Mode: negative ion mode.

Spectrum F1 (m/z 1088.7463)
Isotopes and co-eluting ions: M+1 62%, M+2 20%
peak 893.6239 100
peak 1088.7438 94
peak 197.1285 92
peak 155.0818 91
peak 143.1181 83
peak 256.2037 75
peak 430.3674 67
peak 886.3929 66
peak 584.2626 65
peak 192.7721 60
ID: Ion formula probably C55H98N11O11-. (p = 0.56). RT 1.1 min.
Possible structures for C55H99N11O11 [M-H]- (probability): CCC1NC(=O)CN(C)C(=O)C(C(C)C)N(C)C(=O)C(CC(C)C)N(C)C(=O)C(CC(C)C)N(C)C(=O)C(C)NC(=O)C(C)NC(=O)C(CC(C)C)N(C)C(=O)C(C(C)C)NC(=O)C(CC(C)C)N(C)C(=O)CN(C)C1=O, p=0.22 | other, p=0.78
Peaks: 155.0818 C5H9N5O-• | 256.2037 C13H26N3O2- | 1088.7438 C55H98N11O11- (precursor)

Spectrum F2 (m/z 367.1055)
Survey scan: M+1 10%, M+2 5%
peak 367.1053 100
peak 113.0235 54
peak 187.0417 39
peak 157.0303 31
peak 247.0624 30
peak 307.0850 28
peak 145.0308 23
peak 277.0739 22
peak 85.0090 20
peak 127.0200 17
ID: Precursor loses C2H4O2 to 307.0850, C6H12O6 to 187.0417. No confident formula. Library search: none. RT 1.2 min.

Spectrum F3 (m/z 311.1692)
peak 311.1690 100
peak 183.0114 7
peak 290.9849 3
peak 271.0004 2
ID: Ion formula probably C17H27O3S-. The call may need more than this one scan. RT 1.2 min.

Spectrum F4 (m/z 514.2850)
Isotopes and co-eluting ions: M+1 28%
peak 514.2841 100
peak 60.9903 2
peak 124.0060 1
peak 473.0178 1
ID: C26H44NO7S-; most likely C26H45NO7S as [M-H]-. No structure assigned. RT 1.3 min.

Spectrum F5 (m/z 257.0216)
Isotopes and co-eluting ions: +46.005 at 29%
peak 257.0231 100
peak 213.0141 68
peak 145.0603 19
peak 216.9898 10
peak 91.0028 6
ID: Reads as nickel adduct ion (NiC6H16N2O3Cl-). A better scan would help confirm this. (p = 0.71). RT 1.3 min.

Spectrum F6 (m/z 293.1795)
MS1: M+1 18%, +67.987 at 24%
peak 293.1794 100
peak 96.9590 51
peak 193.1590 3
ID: C14H29O4S-; most likely C14H30O4S as [M-H]-. No structure assigned. RT 1.4 min.

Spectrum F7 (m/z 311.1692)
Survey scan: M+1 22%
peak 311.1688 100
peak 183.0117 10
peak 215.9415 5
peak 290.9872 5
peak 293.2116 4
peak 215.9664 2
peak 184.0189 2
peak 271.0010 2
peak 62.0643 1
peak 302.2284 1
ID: The ion is C17H27O3S-. A better scan would help confirm this. RT 1.4 min.

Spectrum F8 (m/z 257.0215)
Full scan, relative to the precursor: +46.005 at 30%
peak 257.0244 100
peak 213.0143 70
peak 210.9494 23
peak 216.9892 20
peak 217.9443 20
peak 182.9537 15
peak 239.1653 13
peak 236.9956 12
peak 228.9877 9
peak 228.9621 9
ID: Reads as nickel adduct ion (NiC6H16N2O3Cl-). (p = 0.73). RT 1.5 min.

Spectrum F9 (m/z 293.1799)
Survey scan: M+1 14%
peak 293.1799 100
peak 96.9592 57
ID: C14H29O4S-; most likely C14H30O4S as [M-H]-. No structure assigned. RT 1.6 min.

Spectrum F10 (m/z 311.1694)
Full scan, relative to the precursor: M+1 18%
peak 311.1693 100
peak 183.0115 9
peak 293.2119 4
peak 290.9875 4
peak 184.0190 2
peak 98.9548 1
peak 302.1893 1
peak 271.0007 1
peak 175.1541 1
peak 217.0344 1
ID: C17H27O3S-; most likely C17H28O3S as [M-H]-. No structure assigned. RT 1.6 min.

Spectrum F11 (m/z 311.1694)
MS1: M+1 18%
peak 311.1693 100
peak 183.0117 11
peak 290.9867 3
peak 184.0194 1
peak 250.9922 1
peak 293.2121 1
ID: The ion is C17H27O3S-. RT 1.8 min.

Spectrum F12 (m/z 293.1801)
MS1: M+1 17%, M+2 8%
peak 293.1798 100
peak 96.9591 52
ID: C14H29O4S-; most likely C14H30O4S as [M-H]-. No structure assigned. RT 1.8 min.

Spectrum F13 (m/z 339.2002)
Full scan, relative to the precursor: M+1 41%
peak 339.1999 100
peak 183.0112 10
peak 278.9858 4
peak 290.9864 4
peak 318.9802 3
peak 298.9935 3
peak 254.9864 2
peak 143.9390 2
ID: C19H31O3S-; most likely C19H32O3S as [M-H]-. No structure assigned. RT 1.8 min.

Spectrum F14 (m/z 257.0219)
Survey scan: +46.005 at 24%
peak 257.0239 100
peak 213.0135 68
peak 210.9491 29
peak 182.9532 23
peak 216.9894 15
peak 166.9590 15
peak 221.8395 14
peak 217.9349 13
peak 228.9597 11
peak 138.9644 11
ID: Reads as nickel adduct ion (NiC6H16N2O3Cl-). (p = 0.73). RT 1.9 min.

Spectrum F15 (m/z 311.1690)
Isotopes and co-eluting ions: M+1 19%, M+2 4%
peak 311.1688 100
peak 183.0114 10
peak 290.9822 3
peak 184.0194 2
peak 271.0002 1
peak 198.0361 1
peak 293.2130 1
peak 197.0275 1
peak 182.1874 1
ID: The ion is C17H27O3S-. RT 1.9 min.

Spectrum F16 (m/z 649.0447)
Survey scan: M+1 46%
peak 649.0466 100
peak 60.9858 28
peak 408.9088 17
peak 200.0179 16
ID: Ion formula probably C23H22O20P-. (p = 0.54). RT 2.0 min.

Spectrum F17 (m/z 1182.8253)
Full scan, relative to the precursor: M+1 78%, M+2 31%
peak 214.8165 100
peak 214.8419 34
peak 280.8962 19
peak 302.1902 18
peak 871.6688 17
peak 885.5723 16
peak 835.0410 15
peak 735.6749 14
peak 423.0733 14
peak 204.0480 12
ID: Ion formula probably C62H108N11O11-. Another ion of the same compound would help confirm this. Some main peaks are unassigned, so the spectrum may be mixed. RT 2.1 min.

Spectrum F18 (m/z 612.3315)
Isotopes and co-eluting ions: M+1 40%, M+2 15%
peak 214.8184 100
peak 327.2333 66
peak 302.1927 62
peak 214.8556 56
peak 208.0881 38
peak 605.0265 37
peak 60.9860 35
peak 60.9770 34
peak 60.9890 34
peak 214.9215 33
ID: Ion formula probably C31H51NO9P-. Some main peaks are unassigned, so the spectrum may be mixed. RT 2.1 min.

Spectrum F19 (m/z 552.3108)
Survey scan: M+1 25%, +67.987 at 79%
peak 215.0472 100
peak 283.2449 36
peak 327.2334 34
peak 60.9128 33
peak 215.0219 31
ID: Ion formula probably C29H47NO7P-. Another ion of the same compound would help confirm this. RT 2.1 min.

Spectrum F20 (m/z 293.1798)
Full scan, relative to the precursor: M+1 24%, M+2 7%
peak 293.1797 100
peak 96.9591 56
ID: C14H29O4S-; most likely C14H30O4S as [M-H]-. No structure assigned. RT 2.1 min.

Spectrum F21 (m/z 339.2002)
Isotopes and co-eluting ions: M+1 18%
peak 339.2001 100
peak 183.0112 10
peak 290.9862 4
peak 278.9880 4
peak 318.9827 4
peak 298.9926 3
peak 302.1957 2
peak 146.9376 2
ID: C19H31O3S-; most likely C19H32O3S as [M-H]-. No structure assigned. RT 2.2 min.

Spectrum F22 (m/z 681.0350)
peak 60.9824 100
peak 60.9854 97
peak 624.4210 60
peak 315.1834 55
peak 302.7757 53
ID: Reads as inorganic or metal-containing ion. (p = 0.65). RT 2.2 min.

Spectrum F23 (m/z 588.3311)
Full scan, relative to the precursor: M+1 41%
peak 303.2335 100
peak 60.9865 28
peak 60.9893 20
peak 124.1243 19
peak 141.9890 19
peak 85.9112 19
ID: Probably LPC 20:4, C28H50NO7P, as [M+HCOO]-. RT 2.2 min.

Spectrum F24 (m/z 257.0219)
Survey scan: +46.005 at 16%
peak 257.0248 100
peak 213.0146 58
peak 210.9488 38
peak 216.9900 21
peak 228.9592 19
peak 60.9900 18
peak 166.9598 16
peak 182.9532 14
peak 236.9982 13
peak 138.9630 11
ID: Reads as nickel adduct ion (NiC6H16N2O3Cl-). (p = 0.73). RT 2.3 min.

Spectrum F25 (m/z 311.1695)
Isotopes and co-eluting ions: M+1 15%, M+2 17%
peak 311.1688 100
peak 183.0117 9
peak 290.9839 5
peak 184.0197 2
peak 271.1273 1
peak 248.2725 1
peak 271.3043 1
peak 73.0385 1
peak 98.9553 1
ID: C17H27O3S-; most likely C17H28O3S as [M-H]-. No structure assigned. RT 2.3 min.

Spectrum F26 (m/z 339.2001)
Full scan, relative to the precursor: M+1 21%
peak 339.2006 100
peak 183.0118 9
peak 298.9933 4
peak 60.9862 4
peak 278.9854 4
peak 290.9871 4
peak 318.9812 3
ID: C19H31O3S-; most likely C19H32O3S as [M-H]-. No structure assigned. RT 2.4 min.

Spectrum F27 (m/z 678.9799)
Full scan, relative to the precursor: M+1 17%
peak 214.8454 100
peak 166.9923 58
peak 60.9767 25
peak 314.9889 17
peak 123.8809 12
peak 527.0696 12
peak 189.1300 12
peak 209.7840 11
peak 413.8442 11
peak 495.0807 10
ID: Reads as inorganic or metal-containing ion. (p = 0.65). RT 2.4 min.

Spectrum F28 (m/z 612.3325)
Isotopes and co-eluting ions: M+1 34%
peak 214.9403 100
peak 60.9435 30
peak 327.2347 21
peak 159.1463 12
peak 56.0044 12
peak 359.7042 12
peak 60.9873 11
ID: Probably LPC 22:6, C30H50NO7P, as [M+HCOO]-. A better scan would help confirm this. (p = 0.72). RT 2.4 min.
Peaks: 327.2347 C22H31O2-

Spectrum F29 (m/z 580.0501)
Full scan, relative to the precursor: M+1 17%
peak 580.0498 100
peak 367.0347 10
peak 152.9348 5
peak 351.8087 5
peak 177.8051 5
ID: Reads as inorganic or metal-containing ion. (p = 0.65). RT 2.4 min.

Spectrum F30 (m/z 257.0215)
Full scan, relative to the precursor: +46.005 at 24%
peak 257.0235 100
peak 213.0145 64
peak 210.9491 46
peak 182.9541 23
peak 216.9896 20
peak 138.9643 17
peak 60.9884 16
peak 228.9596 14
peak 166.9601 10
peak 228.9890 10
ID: Reads as nickel adduct ion (NiC6H16N2O3Cl-). (p = 0.73). RT 2.5 min.

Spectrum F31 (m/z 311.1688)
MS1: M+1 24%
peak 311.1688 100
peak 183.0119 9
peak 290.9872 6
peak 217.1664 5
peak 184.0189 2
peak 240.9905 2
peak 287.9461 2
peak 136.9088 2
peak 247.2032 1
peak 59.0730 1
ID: C17H27O3S-; most likely C17H28O3S as [M-H]-. No structure assigned. RT 2.5 min.

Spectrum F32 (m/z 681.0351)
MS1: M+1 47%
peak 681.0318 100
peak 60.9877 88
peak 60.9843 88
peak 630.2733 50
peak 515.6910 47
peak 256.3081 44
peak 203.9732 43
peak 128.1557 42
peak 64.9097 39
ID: Reads as inorganic or metal-containing ion. (p = 0.65). RT 2.5 min.

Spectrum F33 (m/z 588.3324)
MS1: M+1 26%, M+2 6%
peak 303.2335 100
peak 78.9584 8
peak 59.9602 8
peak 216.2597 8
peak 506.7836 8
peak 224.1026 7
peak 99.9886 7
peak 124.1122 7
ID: Ion formula probably C29H51NO9P-. Another ion of the same compound would help confirm this. (p = 0.60). RT 2.6 min.
Peaks: 78.9584 O3P- | 303.2335 C20H31O2-

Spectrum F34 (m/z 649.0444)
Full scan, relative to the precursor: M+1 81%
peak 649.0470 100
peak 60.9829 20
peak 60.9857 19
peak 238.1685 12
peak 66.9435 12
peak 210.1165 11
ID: Reads as inorganic or metal-containing ion. (p = 0.65). RT 2.6 min.

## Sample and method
Source: Mus musculus
MS platform: Thermo Q Exactive HF-X Orbitrap
Study design: Mice carrying the p53 K316P mutation, which shifts p53 toward the cytoplasm, show higher liver lipid levels. Liver lipidomics compared four wild type and four K316P mutant mice to probe the mechanism.
Run details: genotype: wild type; method: reversed phase C18 lipidomics, positive/negative switching; extract: water/methanol/MTBE liquid-liquid partition; material: liver; strain: C57BL/6J
Study: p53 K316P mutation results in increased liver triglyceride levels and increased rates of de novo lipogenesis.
